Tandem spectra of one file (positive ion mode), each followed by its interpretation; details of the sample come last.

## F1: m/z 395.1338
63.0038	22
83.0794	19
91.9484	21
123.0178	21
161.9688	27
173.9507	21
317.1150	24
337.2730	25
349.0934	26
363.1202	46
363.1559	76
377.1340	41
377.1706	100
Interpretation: Best ion formula, uncertain: C19H23O9+. This scan alone may not settle the call. tR 3.1 min.

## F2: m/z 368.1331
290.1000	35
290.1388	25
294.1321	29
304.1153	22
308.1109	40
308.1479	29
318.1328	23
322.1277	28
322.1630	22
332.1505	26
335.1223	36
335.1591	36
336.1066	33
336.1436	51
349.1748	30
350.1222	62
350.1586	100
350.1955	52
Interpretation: Best ion formula, uncertain: C17H22NO8+. This spectrum alone may not be enough to confirm it. tR 3.2 min.

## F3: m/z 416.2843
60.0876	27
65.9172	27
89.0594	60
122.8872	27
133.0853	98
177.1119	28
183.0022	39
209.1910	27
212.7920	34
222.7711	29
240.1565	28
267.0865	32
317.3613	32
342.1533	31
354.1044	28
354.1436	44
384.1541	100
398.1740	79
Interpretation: Best ion formula, uncertain: C18H42NO9+. This scan alone may not settle the call. tR 3.2 min.

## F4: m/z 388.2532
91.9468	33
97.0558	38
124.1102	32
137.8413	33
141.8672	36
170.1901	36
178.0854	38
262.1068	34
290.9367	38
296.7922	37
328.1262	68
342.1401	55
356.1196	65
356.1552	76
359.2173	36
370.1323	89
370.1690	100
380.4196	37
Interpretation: Best ion formula, uncertain: C16H38NO9+. This scan alone may not settle the call. tR 3.2 min.

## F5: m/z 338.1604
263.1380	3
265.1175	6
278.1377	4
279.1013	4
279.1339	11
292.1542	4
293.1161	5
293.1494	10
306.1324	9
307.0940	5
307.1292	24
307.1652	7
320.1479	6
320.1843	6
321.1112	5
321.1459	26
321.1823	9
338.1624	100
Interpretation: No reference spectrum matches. No confident formula. Neutral losses: CH2O2 to 292.1542, C2H4O2 to 278.1377. tR 3.3 min.

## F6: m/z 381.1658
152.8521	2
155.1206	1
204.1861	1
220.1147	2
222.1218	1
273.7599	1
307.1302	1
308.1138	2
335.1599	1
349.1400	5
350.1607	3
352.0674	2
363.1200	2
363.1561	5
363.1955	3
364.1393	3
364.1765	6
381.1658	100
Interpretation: Best ion formula, uncertain: C19H21N6O3+. This scan alone may not settle the call. tR 3.3 min.

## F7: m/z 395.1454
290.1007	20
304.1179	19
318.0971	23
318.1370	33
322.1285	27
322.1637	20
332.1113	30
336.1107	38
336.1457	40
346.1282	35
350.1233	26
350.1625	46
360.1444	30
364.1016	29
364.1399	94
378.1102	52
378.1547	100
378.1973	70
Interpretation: Reads as calcium adduct ion (CaC15H28N2O6Na+). tR 3.3 min.

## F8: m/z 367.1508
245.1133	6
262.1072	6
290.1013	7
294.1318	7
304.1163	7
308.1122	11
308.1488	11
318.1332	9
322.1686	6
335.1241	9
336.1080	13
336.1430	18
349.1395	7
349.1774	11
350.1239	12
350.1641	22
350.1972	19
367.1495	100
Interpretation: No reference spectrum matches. No confident formula. Neutral losses: NH3 to 350.1239, H2O to 349.1395, CH5N to 336.1080, CH4O to 335.1241. tR 3.3 min.

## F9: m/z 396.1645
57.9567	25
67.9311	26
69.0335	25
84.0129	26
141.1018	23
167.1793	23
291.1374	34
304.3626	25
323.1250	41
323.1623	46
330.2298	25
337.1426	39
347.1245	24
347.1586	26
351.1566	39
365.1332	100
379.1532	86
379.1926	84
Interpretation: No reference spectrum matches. No confident formula. Low-mass fragments fit 141.1018 C7H13N2O+, 69.0335 C4H5O+. tR 3.3 min.

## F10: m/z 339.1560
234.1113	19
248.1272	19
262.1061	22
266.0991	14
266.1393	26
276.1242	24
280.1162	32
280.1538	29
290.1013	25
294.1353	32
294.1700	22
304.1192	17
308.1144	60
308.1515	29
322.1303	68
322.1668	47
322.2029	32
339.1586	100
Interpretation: Likely metal adduct ion. tR 3.3 min.

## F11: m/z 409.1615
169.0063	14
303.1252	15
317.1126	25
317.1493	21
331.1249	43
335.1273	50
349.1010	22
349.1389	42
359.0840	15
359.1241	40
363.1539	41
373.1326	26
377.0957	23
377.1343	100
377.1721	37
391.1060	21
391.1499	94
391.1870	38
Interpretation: C22H26NaO6+; most likely C22H26O6 as [M+Na]+. No structure assigned. tR 3.4 min.

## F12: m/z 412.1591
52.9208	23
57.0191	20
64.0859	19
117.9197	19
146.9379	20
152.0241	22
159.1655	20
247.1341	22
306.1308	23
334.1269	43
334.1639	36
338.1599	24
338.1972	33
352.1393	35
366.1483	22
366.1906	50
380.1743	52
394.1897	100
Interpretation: Best ion formula, uncertain: C19H26NO9+. This scan alone may not settle the call. tR 3.4 min.

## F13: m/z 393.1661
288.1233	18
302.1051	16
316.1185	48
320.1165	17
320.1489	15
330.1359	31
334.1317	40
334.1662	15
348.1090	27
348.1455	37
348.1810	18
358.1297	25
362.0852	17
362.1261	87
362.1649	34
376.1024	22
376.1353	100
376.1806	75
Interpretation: Best ion formula, uncertain: C22H26NaO5+. This scan alone may not settle the call. Much of the strong signal is not assigned to this ion. tR 3.4 min.

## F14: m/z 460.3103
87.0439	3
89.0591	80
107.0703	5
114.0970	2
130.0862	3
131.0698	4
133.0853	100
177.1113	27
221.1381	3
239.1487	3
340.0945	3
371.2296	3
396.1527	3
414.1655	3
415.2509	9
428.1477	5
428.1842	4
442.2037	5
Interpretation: Tentatively PEG-10EO, CCOCCOCCOCCOCCOCCOCCOCCOCCOCCO (C20H42O10, [M+NH4]+). tR 3.4 min.
Candidates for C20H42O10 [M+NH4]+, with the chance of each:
PEG-10EO, CCOCCOCCOCCOCCOCCOCCOCCOCCOCCO (53%)
other (47%)

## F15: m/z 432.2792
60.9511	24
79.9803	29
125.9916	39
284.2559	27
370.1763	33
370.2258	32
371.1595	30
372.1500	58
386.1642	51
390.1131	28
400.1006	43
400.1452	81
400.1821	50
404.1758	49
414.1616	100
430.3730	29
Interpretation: Composition C18H42NO10+; not identified further. This scan alone may not settle the call. tR 3.5 min.

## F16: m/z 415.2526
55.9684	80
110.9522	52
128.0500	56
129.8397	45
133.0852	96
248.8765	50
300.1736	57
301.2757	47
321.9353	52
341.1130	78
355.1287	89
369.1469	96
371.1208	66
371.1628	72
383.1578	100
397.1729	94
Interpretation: Composition C18H39O10+; not identified further. This scan alone may not settle the call. tR 3.5 min.

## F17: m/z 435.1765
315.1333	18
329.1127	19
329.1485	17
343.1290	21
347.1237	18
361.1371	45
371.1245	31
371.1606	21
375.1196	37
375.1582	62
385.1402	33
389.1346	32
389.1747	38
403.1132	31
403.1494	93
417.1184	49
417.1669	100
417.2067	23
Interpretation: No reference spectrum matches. No confident formula. Neutral losses: CH4O to 403.1494, C2H6O to 389.1346, CH2O2 + H2O to 371.1606. tR 3.5 min.

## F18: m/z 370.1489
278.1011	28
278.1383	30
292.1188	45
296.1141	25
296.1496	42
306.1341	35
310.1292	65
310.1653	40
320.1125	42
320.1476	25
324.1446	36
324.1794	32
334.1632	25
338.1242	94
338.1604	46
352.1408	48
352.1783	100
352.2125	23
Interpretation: Best ion formula, uncertain: C17H24NO8+. This ion alone may not settle the call. tR 3.5 min.

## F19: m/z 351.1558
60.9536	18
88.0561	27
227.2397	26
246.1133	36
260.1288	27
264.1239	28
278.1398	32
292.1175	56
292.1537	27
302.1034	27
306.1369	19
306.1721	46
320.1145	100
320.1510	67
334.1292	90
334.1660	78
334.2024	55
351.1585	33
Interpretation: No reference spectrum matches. No confident formula. Neutral losses: NH3 to 334.1292. tR 3.5 min.

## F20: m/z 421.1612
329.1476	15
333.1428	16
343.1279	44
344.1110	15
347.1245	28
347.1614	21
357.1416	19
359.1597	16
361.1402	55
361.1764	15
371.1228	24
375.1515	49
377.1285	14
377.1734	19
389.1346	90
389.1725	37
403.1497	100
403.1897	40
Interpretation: C23H26NaO6+; most likely C23H26O6 as [M+Na]+. No structure assigned. This scan alone may not settle the call. tR 3.5 min.

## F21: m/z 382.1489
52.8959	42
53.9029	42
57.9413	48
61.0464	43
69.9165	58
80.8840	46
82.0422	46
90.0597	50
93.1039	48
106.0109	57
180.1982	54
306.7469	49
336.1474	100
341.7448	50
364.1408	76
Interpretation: Best ion formula, uncertain: C18H24NO8+. This ion alone may not settle the call. tR 3.5 min.

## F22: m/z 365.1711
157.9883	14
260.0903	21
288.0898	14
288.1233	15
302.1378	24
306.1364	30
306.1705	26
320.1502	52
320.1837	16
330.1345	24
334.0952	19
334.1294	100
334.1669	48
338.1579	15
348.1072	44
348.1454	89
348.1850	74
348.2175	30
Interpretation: Best ion formula, uncertain: C18H25N2O6+. This scan alone may not settle the call. tR 3.5 min.

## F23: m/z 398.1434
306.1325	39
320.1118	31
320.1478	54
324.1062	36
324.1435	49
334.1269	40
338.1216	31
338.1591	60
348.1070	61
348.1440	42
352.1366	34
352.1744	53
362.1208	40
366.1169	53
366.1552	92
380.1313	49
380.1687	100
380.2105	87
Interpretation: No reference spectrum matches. No confident formula. Neutral losses: H2O to 380.1313, CH4O to 366.1169, CH2O2 + H2O to 334.1269, C2H2O3 to 324.1435. tR 3.6 min.

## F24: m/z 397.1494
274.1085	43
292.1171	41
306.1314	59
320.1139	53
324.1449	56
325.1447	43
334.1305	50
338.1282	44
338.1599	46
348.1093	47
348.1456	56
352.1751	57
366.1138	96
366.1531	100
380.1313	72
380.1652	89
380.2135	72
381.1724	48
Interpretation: Likely metal adduct ion. This scan alone may not settle the call. tR 3.6 min.

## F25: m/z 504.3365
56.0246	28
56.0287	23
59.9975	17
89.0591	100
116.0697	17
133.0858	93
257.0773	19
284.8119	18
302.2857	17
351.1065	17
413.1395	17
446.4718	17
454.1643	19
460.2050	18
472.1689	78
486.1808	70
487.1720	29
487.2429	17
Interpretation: Best ion formula, uncertain: C22H50NO11+. This scan alone may not settle the call. tR 3.7 min.

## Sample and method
Source given for the study: environmental samples
Acquired on: Q Exactive
Run details: setting: Station M, Pacific, deep water (>500 m); material: deep seawater dissolved organic matter
Dataset: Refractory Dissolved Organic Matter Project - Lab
Keywords: dissolved organic matter
